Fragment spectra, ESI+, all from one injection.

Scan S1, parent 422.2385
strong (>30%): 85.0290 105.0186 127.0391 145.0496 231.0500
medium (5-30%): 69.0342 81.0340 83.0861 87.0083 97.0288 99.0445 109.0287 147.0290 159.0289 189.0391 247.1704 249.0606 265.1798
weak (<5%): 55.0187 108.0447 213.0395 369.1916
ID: Likely formula C19H32O9 ([M+NH4]+, ion C19H36NO9+). RT = 393 s.
Ranked candidates for C19H32O9 [M+NH4]+: CC(C)=CCCC(C)CCOC1OC(COC(=O)CC(=O)O)C(O)C(O)C1O, p=0.34; something else, p=0.66
Assigned peaks: 69.0342 C4H5O+; 81.0340 C5H5O+; 83.0861 C6H11+; 85.0290 C4H5O2+; 87.0083 C3H3O3+; 97.0288 C5H5O2+; 99.0445 C5H7O2+; 105.0186 C3H5O4+; 109.0287 C6H5O2+; 127.0391 C6H7O3+; 145.0496 C6H9O4+; 147.0290 C5H7O5+; 159.0289 C6H7O5+; 189.0391 C7H9O6+; 213.0395 C9H9O6+; 231.0500 C9H11O7+; 247.1704 C16H23O2+; 249.0606 C9H13O8+; 265.1798 C16H25O3+

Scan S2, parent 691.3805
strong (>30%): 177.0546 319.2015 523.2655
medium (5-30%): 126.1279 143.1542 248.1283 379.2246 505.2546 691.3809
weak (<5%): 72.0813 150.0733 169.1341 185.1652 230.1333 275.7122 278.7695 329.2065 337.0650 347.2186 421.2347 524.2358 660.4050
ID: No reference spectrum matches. Candidate ion formulas, none certain: C36H55N2O11+ 0.26. By mass alone: 143.1542 C8H19N2+, 126.1279 C8H16N+. RT = 356 s

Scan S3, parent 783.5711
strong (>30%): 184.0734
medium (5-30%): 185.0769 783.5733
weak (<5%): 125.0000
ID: A weak lead: PC 36:4, C44H80NO8P, [M+H]+. The selected precursor is its M+1 isotope peak. RT = 508 s

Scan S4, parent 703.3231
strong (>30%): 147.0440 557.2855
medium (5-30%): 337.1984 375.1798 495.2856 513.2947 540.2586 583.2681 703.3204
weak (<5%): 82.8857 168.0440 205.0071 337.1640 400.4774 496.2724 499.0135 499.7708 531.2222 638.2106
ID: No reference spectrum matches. Candidate ion formulas, none certain: C39H47N2O10+ 0.23. RT = 365 s

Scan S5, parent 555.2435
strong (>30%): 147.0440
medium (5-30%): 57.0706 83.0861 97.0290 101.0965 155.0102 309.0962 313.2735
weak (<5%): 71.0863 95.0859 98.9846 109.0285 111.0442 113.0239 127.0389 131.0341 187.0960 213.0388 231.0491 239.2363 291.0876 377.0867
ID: Best ion formula, uncertain: C27H39O12+. RT = 411 s.
Assigned peaks: 57.0706 C4H9+; 83.0861 C6H11+; 97.0290 C5H5O2+; 101.0965 C6H13O+; 127.0389 C6H7O3+; 131.0341 C5H7O4+; 147.0440 C9H7O2+; 213.0388 C9H9O6+

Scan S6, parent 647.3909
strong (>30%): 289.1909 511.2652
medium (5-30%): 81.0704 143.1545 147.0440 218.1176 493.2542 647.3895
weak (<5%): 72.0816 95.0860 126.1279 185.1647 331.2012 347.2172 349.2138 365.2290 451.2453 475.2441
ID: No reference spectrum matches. Candidate ion formulas, none certain: C35H55N2O9+ 0.38. By mass alone: 143.1545 C8H19N2+, 81.0704 C6H9+. RT = 353 s

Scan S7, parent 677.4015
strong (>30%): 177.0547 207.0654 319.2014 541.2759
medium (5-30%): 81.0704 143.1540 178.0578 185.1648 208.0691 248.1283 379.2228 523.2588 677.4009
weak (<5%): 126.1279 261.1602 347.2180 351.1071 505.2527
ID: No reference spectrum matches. Candidate ion formulas, none certain: C36H57N2O10+ 0.30. By mass alone: 143.1540 C8H19N2+, 81.0704 C6H9+. RT = 354 s

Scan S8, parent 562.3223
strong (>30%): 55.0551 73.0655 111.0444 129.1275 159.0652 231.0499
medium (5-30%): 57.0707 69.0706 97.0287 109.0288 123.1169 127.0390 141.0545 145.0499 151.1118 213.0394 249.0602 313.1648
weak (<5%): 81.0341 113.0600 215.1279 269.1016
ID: Best ion formula, uncertain: C27H48NO11+. RT = 466 s.
Assigned peaks: 55.0551 C4H7+; 57.0707 C4H9+; 69.0706 C5H9+; 73.0655 C4H9O+; 97.0287 C5H5O2+; 109.0288 C6H5O2+; 111.0444 C6H7O2+; 123.1169 C9H15+; 127.0390 C6H7O3+; 129.1275 C8H17O+; 141.0545 C7H9O3+; 145.0499 C6H9O4+; 151.1118 C10H15O+; 159.0652 C7H11O4+; 213.0394 C9H9O6+; 231.0499 C9H11O7+; 249.0602 C9H13O8+; 313.1648 C16H25O6+

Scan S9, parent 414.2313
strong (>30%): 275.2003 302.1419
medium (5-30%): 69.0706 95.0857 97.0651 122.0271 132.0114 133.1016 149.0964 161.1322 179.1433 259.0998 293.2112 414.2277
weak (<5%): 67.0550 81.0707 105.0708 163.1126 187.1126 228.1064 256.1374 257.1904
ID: Best ion formula, uncertain: C21H36NO5S+. RT = 355 s.
Ranked candidates for C21H32O5S [M+NH4]+: pregnenolone sulfate, CC(=O)C1CCC2C3CC=C4CC(OS(=O)(=O)O)CCC4(C)C3CCC12C, p=0.10; something else, p=0.90
Assigned peaks: 69.0706 C5H9+; 95.0857 C7H11+; 97.0651 C6H9O+; 122.0271 C3H8NO2S+; 132.0114 C4H6NO2S+; 133.1016 C10H13+; 149.0964 C10H13O+; 161.1322 C12H17+; 179.1433 C12H19O+; 257.1904 C18H25O+; 259.0998 C12H19O4S+; 275.2003 C18H27O2+; 293.2112 C18H29O3+; 302.1419 C14H24NO4S+; 414.2277 C21H36NO5S+ precursor

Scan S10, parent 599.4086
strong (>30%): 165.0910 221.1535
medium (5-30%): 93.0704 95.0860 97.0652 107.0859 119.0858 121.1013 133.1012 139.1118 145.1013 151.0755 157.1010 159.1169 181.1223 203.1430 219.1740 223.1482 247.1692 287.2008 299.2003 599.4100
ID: Best ion formula, uncertain: C40H55O4+. RT = 464 s.
Assigned peaks: 93.0704 C7H9+; 95.0860 C7H11+; 97.0652 C6H9O+; 107.0859 C8H11+; 119.0858 C9H11+; 121.1013 C9H13+; 133.1012 C10H13+; 139.1118 C9H15O+; 145.1013 C11H13+; 151.0755 C9H11O2+; 157.1010 C12H13+; 159.1169 C12H15+; 165.0910 C10H13O2+; 181.1223 C11H17O2+; 203.1430 C14H19O+; 219.1740 C15H23O+; 221.1535 C14H21O2+; 223.1482 C17H19+; 247.1692 C16H23O2+; 287.2008 C19H27O2+; 299.2003 C20H27O2+; 599.4100 C40H55O4+ precursor

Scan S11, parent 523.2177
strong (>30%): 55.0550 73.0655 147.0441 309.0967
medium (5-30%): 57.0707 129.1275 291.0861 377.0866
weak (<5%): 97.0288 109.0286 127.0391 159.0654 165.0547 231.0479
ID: Best ion formula, uncertain: C26H35O11+. RT = 441 s.
Assigned peaks: 55.0550 C4H7+; 57.0707 C4H9+; 73.0655 C4H9O+; 97.0288 C5H5O2+; 127.0391 C6H7O3+; 129.1275 C8H17O+; 147.0441 C9H7O2+; 291.0861 C15H15O6+; 309.0967 C15H17O7+; 377.0866 C18H17O9+

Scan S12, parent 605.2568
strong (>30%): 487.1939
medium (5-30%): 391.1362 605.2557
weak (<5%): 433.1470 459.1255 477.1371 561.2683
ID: Likely formula C29H42O12 ([M+Na]+, ion C29H42NaO12+). This ion alone may not settle the call. RT = 443 s.
Assigned peaks: 391.1362 C18H24NaO8+; 487.1939 C24H32NaO9+; 605.2557 C29H42NaO12+ precursor

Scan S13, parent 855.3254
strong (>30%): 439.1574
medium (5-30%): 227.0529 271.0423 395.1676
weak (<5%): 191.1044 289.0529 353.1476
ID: Best ion formula, uncertain: C38H56NaO20+. RT = 381 s.
Assigned peaks: 227.0529 C8H12NaO6+; 271.0423 C9H12NaO8+; 395.1676 C18H28NaO8+; 439.1574 C19H28NaO10+

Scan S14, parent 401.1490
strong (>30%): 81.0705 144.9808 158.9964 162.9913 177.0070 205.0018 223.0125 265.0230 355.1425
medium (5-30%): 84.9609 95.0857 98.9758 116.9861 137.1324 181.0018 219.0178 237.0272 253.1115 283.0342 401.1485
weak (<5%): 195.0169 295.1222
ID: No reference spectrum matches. No formula scored well. By mass alone: 137.1324 C10H17+, 95.0857 C7H11+, 81.0705 C6H9+. RT = 351 s

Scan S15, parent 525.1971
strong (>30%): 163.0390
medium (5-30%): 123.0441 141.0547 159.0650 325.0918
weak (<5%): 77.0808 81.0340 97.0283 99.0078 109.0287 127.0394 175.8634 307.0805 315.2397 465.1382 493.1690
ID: Best ion formula, uncertain: C25H33O12+. RT = 360 s.
Ranked candidates for C25H32O12 [M+H]+: gelsemiol-6'-trans-caffeoyl-1-glucoside, CC1CC2OC(=O)C(CO)C2C1COC1OC(COC(=O)C=Cc2ccc(O)c(O)c2)C(O)C(O)C1O, p=0.13; CC1CC2OC(=O)C(COC3OC(CO)C(OC(=O)C=Cc4ccc(O)c(O)c4)C(O)C3O)C2C1CO, p=0.03; Canangafruiticoside E, O=CC1(C=COC2OC(CO)C(O)C(O)C2O)CCC(COC(=O)C=Cc2ccc(O)c(O)c2)CC1O, p=0.03; something else, p=0.81
Assigned peaks: 123.0441 C7H7O2+; 127.0394 C6H7O3+; 141.0547 C7H9O3+; 159.0650 C7H11O4+; 163.0390 C9H7O3+; 325.0918 C15H17O8+

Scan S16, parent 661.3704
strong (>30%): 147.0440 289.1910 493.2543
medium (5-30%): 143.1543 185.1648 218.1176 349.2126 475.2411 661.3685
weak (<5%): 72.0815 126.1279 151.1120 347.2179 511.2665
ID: Best ion formula, uncertain: C38H54NaO8+. This ion alone may not settle the call. RT = 353 s

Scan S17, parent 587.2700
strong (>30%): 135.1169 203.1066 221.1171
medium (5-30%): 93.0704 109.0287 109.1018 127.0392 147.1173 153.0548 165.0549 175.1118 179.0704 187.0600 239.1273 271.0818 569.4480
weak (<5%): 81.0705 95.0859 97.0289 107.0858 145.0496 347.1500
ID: Best ion formula, uncertain: C28H43O13+. RT = 418 s.
Assigned peaks: 93.0704 C7H9+; 97.0289 C5H5O2+; 109.0287 C6H5O2+; 109.1018 C8H13+; 127.0392 C6H7O3+; 135.1169 C10H15+; 147.1173 C11H15+; 153.0548 C8H9O3+; 165.0549 C9H9O3+; 175.1118 C12H15O+; 179.0704 C10H11O3+; 187.0600 C8H11O5+; 203.1066 C13H15O2+; 221.1171 C13H17O3+; 239.1273 C13H19O4+; 271.0818 C12H15O7+

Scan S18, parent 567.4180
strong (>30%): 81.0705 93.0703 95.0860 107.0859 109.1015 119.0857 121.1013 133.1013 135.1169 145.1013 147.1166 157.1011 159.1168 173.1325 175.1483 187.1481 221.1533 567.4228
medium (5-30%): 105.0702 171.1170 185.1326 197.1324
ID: Likely formula C40H54O2 ([M+H]+, ion C40H55O2+). RT = 455 s.
Assigned peaks: 81.0705 C6H9+; 93.0703 C7H9+; 95.0860 C7H11+; 105.0702 C8H9+; 107.0859 C8H11+; 109.1015 C8H13+; 119.0857 C9H11+; 121.1013 C9H13+; 133.1013 C10H13+; 135.1169 C10H15+; 145.1013 C11H13+; 147.1166 C11H15+; 157.1011 C12H13+; 159.1168 C12H15+; 171.1170 C13H15+; 173.1325 C13H17+; 175.1483 C13H19+; 185.1326 C14H17+; 187.1481 C14H19+; 197.1324 C15H17+; 221.1533 C14H21O2+; 567.4228 C40H55O2+ precursor

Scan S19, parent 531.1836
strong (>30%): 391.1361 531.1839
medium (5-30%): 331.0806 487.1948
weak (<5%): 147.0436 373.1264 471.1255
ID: Best ion formula, uncertain: C25H32NaO11+. RT = 382 s.
Assigned peaks: 331.0806 C17H15O7+; 391.1361 C18H24NaO8+; 487.1948 C24H32NaO9+; 531.1839 C25H32NaO11+ precursor

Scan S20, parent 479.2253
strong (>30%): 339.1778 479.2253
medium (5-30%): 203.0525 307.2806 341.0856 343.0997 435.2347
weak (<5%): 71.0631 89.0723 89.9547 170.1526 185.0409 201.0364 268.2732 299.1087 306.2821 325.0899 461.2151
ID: Best ion formula, uncertain: C23H36NaO9+. RT = 434 s.
Assigned peaks: 201.0364 C6H10NaO6+; 203.0525 C6H12NaO6+; 325.0899 C13H18NaO8+; 339.1778 C16H28NaO6+; 341.0856 C13H18NaO9+; 343.0997 C13H20NaO9+; 435.2347 C22H36NaO7+; 479.2253 C23H36NaO9+ precursor

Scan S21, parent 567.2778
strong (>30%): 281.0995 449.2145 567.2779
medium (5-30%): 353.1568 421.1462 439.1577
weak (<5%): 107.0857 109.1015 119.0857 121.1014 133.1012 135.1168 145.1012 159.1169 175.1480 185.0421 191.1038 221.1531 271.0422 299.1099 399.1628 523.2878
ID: Best ion formula, uncertain: C27H44NaO11+. RT = 466 s.
Assigned peaks: 135.1168 C10H15+; 281.0995 C12H18NaO6+; 353.1568 C16H26NaO7+; 399.1628 C17H28NaO9+; 421.1462 C19H26NaO9+; 439.1577 C19H28NaO10+; 449.2145 C22H34NaO8+; 523.2878 C26H44NaO9+; 567.2779 C27H44NaO11+ precursor

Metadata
Organism or sample type: Citrus limonia
Mass spectrometer: Orbitrap Fusion
Material: leaf
Setting: botanical garden, adult live plants
Data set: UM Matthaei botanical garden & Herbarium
Tags: Plant peptides
